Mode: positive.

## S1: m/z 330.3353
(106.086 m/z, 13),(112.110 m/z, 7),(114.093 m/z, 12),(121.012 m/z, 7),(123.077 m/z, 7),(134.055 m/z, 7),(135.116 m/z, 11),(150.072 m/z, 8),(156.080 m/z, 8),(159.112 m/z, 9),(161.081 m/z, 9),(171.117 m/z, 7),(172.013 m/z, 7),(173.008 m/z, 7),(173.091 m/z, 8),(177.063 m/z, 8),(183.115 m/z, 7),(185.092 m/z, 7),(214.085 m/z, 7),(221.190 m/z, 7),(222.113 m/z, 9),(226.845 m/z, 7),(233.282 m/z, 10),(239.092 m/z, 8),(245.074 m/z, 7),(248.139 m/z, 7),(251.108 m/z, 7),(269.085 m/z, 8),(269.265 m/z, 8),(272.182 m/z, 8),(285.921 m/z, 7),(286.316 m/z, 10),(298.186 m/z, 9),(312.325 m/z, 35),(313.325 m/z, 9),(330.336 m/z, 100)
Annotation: Best ion formula, uncertain: C20H44NO2+. This scan alone may not settle the call. Eluted at 137 s.

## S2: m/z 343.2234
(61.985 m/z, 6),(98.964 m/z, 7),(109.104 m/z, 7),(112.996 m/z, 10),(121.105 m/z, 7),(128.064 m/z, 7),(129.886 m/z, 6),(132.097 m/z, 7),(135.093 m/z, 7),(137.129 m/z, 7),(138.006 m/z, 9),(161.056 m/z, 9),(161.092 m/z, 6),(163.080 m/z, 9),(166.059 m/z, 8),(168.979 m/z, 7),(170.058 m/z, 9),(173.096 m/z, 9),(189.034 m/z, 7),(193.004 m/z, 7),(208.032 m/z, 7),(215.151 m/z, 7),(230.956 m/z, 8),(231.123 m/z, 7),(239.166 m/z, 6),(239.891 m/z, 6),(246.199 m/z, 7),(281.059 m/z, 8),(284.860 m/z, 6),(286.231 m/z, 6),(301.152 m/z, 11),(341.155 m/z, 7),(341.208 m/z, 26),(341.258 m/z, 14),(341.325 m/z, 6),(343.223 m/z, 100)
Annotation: Best ion formula, uncertain: C20H32NaO3+. Another ion of the same compound would help confirm this. Eluted at 148 s.

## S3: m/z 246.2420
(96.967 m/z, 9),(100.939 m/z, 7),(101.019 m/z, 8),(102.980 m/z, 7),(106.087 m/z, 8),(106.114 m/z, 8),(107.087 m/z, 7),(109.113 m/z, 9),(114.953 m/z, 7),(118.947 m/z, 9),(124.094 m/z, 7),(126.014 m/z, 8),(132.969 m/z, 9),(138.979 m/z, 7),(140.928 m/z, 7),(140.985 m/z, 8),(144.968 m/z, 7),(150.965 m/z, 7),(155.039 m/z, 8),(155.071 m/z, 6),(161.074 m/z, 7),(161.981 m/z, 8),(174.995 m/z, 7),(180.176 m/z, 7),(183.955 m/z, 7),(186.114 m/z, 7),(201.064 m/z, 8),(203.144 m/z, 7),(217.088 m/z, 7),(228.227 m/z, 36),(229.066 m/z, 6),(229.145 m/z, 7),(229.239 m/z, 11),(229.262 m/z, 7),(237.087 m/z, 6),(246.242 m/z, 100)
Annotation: Best ion formula, uncertain: C14H32NO2+. Eluted at 107 s.

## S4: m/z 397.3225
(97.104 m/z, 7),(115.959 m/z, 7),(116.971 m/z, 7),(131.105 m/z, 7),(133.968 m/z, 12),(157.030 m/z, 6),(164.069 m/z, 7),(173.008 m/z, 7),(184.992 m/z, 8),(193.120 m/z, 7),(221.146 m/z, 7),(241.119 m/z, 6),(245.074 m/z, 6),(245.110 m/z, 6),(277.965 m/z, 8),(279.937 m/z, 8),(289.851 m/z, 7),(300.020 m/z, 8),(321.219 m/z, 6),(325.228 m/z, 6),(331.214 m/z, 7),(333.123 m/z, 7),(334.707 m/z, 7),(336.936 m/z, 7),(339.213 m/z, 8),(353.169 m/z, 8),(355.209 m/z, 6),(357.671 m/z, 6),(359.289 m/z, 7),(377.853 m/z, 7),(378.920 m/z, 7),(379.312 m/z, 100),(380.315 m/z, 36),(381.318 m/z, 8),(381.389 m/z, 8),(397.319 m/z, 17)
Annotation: Precursor loses H2O to 379.312. Candidate ion formulas, none certain: C26H41N2O+ (score 0.21, explains 24%). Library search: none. Eluted at 123 s.

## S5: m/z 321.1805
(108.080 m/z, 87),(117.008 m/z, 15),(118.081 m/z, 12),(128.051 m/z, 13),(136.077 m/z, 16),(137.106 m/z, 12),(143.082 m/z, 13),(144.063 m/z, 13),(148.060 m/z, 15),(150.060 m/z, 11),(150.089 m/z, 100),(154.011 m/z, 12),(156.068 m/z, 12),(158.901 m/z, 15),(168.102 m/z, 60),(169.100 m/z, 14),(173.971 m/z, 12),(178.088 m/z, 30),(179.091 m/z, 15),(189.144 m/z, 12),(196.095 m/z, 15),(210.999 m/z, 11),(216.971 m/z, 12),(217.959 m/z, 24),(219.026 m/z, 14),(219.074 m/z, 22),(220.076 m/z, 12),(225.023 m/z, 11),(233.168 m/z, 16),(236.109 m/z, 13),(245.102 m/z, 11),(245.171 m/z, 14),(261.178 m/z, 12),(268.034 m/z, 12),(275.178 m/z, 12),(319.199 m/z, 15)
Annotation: Best ion formula, uncertain: C17H25N2O4+. Eluted at 100 s.
Assigned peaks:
m/z 275.178 C16H23N2O2+ (CH2O2 lost)
m/z 236.109 C16H14NO+ (CH11NO3 lost)
m/z 219.074 C11H11N2O3+
m/z 196.095 C10H14NO3+
m/z 178.088 C10H12NO2+
m/z 169.100 C13H13+
m/z 168.102 C9H14NO2+
m/z 148.060 C5H10NO4+
m/z 143.082 C6H11N2O2+
m/z 137.106 C8H13N2+
m/z 136.077 C8H10NO+
m/z 128.051 C9H6N+
m/z 108.080 C7H10N+

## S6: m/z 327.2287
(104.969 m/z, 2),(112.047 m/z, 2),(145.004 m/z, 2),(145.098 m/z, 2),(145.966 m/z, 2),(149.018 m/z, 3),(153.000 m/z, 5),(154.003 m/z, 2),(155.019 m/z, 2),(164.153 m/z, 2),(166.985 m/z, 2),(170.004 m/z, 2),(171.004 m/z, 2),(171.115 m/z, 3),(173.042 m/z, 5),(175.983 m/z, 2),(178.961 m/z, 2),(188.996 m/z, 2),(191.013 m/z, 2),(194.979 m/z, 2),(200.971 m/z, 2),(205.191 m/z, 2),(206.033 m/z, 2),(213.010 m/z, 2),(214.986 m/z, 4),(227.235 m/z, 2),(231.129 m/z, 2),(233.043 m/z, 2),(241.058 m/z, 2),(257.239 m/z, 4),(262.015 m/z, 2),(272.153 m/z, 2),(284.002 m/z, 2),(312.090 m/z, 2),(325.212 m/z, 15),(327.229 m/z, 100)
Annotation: Best ion formula, uncertain: C20H32NaO2+. Another ion of the same compound would help confirm this. Eluted at 156 s.

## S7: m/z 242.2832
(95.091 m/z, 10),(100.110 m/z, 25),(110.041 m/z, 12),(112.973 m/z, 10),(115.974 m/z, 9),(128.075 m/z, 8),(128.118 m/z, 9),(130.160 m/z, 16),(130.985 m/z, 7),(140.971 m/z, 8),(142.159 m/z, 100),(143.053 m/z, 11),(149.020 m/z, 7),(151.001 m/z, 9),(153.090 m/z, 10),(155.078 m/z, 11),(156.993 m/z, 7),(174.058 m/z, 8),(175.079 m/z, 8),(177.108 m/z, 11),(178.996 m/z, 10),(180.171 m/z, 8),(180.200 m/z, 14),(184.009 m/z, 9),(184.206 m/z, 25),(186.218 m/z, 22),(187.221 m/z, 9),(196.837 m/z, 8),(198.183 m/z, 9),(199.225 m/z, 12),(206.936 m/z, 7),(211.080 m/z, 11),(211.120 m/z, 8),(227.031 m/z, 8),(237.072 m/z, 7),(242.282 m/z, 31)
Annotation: Tentatively Tetrabutylammonium, CCCC[N+](CCCC)(CCCC)CCCC (C16H36N, [M]+). Eluted at 114 s.

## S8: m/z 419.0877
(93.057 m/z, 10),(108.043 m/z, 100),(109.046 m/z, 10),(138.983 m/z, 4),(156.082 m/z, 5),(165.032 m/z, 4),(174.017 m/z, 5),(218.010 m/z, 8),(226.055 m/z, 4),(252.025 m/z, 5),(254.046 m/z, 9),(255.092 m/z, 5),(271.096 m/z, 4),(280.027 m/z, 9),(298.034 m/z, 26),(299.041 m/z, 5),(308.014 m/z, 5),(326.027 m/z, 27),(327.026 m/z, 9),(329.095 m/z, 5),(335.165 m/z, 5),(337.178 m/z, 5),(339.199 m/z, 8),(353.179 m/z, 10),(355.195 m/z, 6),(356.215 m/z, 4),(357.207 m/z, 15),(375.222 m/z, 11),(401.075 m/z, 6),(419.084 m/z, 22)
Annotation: Candidate ion formulas, none certain: C22H15N2O7+ (score 0.17, explains 69%). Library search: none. Eluted at 31 s.

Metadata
Source: Homo sapiens
Instrument: maXis
Study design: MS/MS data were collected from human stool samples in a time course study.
Material: stool
Method: maXis instrument, MS/MS
Dataset: Human Stool Study from Human Stool
